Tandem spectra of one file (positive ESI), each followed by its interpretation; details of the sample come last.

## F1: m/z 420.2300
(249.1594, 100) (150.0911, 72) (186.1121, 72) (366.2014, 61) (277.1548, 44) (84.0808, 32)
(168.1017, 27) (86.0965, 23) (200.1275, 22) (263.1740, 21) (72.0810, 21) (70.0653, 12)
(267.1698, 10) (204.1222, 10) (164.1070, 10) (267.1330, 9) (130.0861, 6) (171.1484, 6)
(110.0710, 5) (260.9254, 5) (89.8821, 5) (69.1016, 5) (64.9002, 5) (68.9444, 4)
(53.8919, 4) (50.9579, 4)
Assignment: By mass alone: 164.1070 C10H14NO+, 150.0911 C9H12NO+, 130.0861 C6H12NO2+, 110.0710 C5H8N3+, 86.0965 C5H12N+, 84.0808 C5H10N+, 72.0810 C4H10N+, 70.0653 C4H8N+. Possible markers: 86.0965 (leucine or isoleucine immonium), 84.0808 (lysine or pipecolate immonium). Candidate ion formulas, none certain: C22H34N3O3S+ (score 0.17, explains 83%). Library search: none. RT 0.5 min.

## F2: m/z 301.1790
(165.0907, 100)[C10H13O2+] (301.1796, 33)[precursor] (283.1701, 29)[C19H23O2+ (H2O lost)] (203.1067, 19)[C13H15O2+ (C6H10O lost)] (149.0961, 16)[C10H13O+] (177.0912, 8)[C11H13O2+]
(189.0916, 7)[C12H13O2+] (145.1012, 6)[C11H13+] (93.0699, 6)[C7H9+] (121.1005, 5)[C9H13+] (283.2027, 5) (121.8808, 4)
Assignment: Best ion formula, uncertain: C19H25O3+. The call may need more than this one scan. RT 5.0 min.

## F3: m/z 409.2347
(409.2324, 100)[precursor] (107.0854, 35)[C8H11+] (173.1327, 28)[C13H17+] (161.1323, 27)[C12H17+] (145.1012, 18)[C11H13+] (95.0851, 18)[C7H11+]
(147.1165, 17)[C11H15+] (121.1010, 16)[C9H13+] (109.1008, 14)[C8H13+] (81.0698, 14)[C6H9+] (149.1323, 11)[C11H17+] (119.0850, 11)[C9H11+]
(157.1013, 11)[C12H13+] (131.0861, 10)[C10H11+] (159.1170, 10)[C12H15+] (391.2980, 10) (203.1800, 9)[C15H23+] (133.1003, 9)[C10H13+]
(141.8478, 9) (51.9755, 6) (55.9977, 6)
Assignment: Best ion formula, uncertain: C24H34NaO4+. This scan alone may not settle the call. RT 5.1 min.
Structure candidates for C24H34O4 [M+Na]+, most likely first: 0.14 Bufalin, CC12CCC(O)CC1CCC1C2CCC2(C)C(c3ccc(=O)oc3)CCC12O | 0.86 none of these

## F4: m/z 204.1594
(144.1382, 100)[C8H18NO+ (C2H4O2 lost)] (204.1593, 17)[precursor] (138.0547, 14) (126.0548, 10) (84.0443, 5)[C4H6NO+] (134.0966, 3)
(183.9356, 3) (180.8424, 3) (50.9962, 2)
Assignment: Ion C10H22NO3+, likely [M+H]+ of C10H21NO3; structure open. RT 1.9 min.
Structure candidates for C10H21NO3 [M+H]+, most likely first: 0.46 3-(6-hydroxyhexylamino)butanoic acid, CC(CC(=O)O)NCCCCCCO | 0.54 none of these

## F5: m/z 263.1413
(86.0964, 100)[C5H12N+] (120.0806, 23)[C8H10N+] (70.0656, 20)[C4H8N+] (116.0709, 14)[C5H10NO2+] (150.0582, 13)[C5H12NO2S+] (104.0526, 4)
(123.0808, 4) (208.8897, 4) (137.9857, 3) (75.8778, 3) (80.9714, 3) (61.0803, 3)
Assignment: Ion C11H23N2O3S+, likely [M+H]+ of C11H22N2O3S; structure open. RT 2.5 min.
Structure candidates for C11H22N2O3S [M+H]+, most likely first: 0.17 Leu-met, CSCCC(NC(=O)C(N)CC(C)C)C(=O)O | 0.07 H-Ile-Met-OH, CCC(C)C(N)C(=O)NC(CCSC)C(=O)O | 0.76 none of these

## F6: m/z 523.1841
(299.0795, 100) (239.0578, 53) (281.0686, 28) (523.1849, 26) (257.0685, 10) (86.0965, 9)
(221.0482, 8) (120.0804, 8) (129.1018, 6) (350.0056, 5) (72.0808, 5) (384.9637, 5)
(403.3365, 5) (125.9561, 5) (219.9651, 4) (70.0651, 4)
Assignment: By mass alone: 120.0804 C8H10N+, 86.0965 C5H12N+. No confident formula. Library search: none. RT 2.8 min.

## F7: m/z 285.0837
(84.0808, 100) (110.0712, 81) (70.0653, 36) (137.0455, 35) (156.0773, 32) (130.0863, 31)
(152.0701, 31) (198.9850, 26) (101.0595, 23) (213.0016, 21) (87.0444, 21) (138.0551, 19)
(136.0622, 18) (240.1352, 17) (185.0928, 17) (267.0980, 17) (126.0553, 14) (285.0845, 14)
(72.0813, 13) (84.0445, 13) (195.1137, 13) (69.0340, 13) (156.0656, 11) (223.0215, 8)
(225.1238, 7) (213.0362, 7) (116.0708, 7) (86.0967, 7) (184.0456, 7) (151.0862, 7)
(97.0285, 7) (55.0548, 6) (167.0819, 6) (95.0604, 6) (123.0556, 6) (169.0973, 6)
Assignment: By mass alone: 156.0656 C7H10NO3+, 151.0862 C8H11N2O+, 138.0551 C7H8NO2+, 137.0455 C5H5N4O+, 130.0863 C6H12NO2+, 126.0553 C6H8NO2+, 123.0556 C6H7N2O+, 116.0708 C5H10NO2+, 110.0712 C5H8N3+, 101.0595 C5H9O2+, 97.0285 C5H5O2+, 95.0604 C5H7N2+, 87.0444 C4H7O2+, 86.0967 C5H12N+, 84.0808 C5H10N+, 84.0445 C4H6NO+, 72.0813 C4H10N+, 70.0653 C4H8N+, 69.0340 C4H5O+, 55.0548 C4H7+. Possible markers: 110.0712 (histidine immonium), 84.0808 (lysine or pipecolate immonium), 70.0653 (proline immonium). No confident formula. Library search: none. RT 0.3 min.

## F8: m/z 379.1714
(325.1386, 100)[C15H21N2O6+ (3 H2O lost)] (150.0912, 69)[C9H12NO+] (295.1641, 64) (84.0808, 45)[C5H10N+] (72.0811, 37)[C4H10N+] (86.0964, 32)[C5H12N+]
(164.1068, 31)[C10H14NO+] (200.1285, 29)[C10H18NO3+] (116.0703, 22)[C5H10NO2+] (96.0444, 21)[C5H6NO+] (70.0655, 19)[C4H8N+] (216.1232, 18)[C10H18NO4+]
(246.1335, 18)[C11H20NO5+] (182.1178, 17)[C10H16NO2+] (84.0446, 16)[C4H6NO+] (186.1126, 16)[C9H16NO3+] (343.1851, 16) (180.0658, 14)[C9H10NO3+]
(129.1022, 13)[C6H13N2O+] (325.1744, 12) (81.0336, 11)[C5H5O+] (138.0550, 11)[C7H8NO2+] (342.1722, 8) (229.1177, 8)[C10H17N2O4+]
(295.1320, 7) (294.1532, 7)[C12H24NO7+ (C3H3NO2 lost)] (198.1127, 7)[C10H16NO3+] (307.1273, 6)[C15H19N2O5+ (H8O4 lost)] (162.0551, 6)[C9H8NO2+] (168.0656, 6)[C8H10NO3+]
(343.1472, 6) (97.0284, 6)[C5H5O2+] (196.0974, 6)[C10H14NO3+] (180.1022, 6)[C10H14NO2+] (208.0604, 6)[C10H10NO4+] (168.1012, 5)[C9H14NO2+]
Assignment: Best ion formula, uncertain: C15H27N2O9+. RT 0.4 min.

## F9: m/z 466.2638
(466.2628, 100)[precursor] (296.1577, 49)[C12H23N3NaO4+] (395.2265, 44)[C17H32N4NaO5+ (C3H5NO lost)] (349.2194, 29)[C16H30N4NaO3+] (86.0963, 12)[C5H12N+] (197.0885, 7)
(84.0809, 7)[C5H10N+] (89.0342, 6)[C2H5N2O2+] (72.0809, 6)[C4H10N+] (79.9136, 5) (57.0730, 5)
Assignment: Ion C20H37N5NaO6+, likely [M+Na]+ of C20H37N5O6; structure open. This ion alone may not settle the call. RT 2.2 min.

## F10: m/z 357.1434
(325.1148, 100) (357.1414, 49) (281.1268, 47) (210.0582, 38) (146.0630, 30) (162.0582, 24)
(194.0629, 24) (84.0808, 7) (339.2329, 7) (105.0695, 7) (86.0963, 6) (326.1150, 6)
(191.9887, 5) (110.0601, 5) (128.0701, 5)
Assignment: By mass alone: 110.0601 C6H8NO+, 105.0695 C8H9+, 86.0963 C5H12N+, 84.0808 C5H10N+. No confident formula. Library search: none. RT 3.6 min.

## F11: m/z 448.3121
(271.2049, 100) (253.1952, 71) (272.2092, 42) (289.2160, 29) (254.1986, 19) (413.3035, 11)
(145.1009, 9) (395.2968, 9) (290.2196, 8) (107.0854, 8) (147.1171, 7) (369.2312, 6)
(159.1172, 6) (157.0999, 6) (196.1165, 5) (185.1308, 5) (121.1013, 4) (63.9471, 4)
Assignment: Best ion formula, uncertain: C27H43O5+. What was isolated is the M+1 isotope of that ion. RT 4.9 min.

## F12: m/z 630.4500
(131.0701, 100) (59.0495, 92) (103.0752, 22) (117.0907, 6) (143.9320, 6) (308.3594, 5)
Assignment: Candidate ion formulas, none certain: C41H60NO4+ (score 0.50, explains 85%). Under C41H60NO4+: main product ions: 131.0701 C6H11O3+, 117.0907 C6H13O2+, 103.0752 C5H11O2+, 59.0495 C3H7O+. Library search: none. RT 5.3 min.

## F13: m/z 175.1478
(175.1478, 100)[precursor] (151.9375, 44) (119.0852, 36)[C9H11+ (C4H8 lost)] (133.1010, 30)[C10H13+ (C3H6 lost)] (105.0696, 21)[C8H9+ (C5H10 lost)] (147.1167, 20)[C11H15+ (C2H4 lost)]
(95.0852, 8)[C7H11+ (C6H8 lost)] (91.0541, 8)[C7H7+ (C6H12 lost)] (133.9275, 7) (92.9006, 7) (93.0701, 6)[C7H9+ (C6H10 lost)] (132.0807, 6)
(81.0702, 6)[C6H9+ (C7H10 lost)] (162.1853, 5) (152.8640, 5) (100.0620, 5) (88.0044, 4)
Assignment: Ion formula C13H19+; adduct and structure open. RT 6.6 min.

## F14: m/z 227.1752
(86.0964, 100)[C5H12N+] (227.1755, 43)[precursor] (154.1588, 20)[C10H20N+ (C2H3NO2 lost)] (182.1539, 17)[C11H20NO+ (CH3NO lost)] (199.1799, 17)[C11H23N2O+ (CO lost)] (114.0917, 11)[C6H12NO+]
(69.0700, 6)[C5H9+] (87.0997, 3) (211.9514, 2) (153.1388, 2) (153.0526, 2) (120.0988, 1)
(114.0078, 1)
Assignment: [M+H]+ of C12H22N2O2; a weak lead is Cyclo(L-leucyl-leucyl), CC(C)CC1NC(=O)C(CC(C)C)NC1=O or something close to it. RT 3.5 min.
Structure candidates for C12H22N2O2 [M+H]+, most likely first: 0.51 Cyclo(L-leucyl-leucyl), CC(C)CC1NC(=O)C(CC(C)C)NC1=O | 0.04 Cyclo-(Leu-Ile), CCC(C)C1N=C(O)C(CC(C)C)N=C1O | 0.45 none of these

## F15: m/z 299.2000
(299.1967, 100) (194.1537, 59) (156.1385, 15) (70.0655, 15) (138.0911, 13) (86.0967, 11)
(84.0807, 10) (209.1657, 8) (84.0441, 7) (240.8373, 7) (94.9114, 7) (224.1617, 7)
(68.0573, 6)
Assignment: By mass alone: 86.0967 C5H12N+, 84.0807 C5H10N+, 84.0441 C4H6NO+, 70.0655 C4H8N+. Possible markers: 86.0967 (leucine or isoleucine immonium), 84.0807 (lysine or pipecolate immonium), 70.0655 (proline immonium). No confident formula. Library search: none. RT 2.3 min.

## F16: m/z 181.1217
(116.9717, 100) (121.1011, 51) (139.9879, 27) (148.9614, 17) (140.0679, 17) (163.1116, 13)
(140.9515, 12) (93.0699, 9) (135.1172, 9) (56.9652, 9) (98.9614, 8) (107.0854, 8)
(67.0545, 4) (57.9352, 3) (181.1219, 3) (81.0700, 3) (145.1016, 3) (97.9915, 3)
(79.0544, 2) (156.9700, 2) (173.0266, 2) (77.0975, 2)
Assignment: Likely Dihydroactinidiolide, CC1(C)CCCC2(C)OC(=O)C=C12 (C11H16O2, [M+H]+). Much of the strong signal is not assigned to this ion. RT 5.8 min.

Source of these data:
Sample origin: Mus musculus
Acquired on: Q Exactive
Material: stool
Strain: C57BL/6N
Latitude and longitude as deposited: 42.06 N, 87.67 W
Time: pre sleep deprivation
Treatment: MV
Sleep: sleep deprivation
Method: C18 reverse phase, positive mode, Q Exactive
Extract: methanol-water (1:1)
Dataset: ONR Primary - Stool
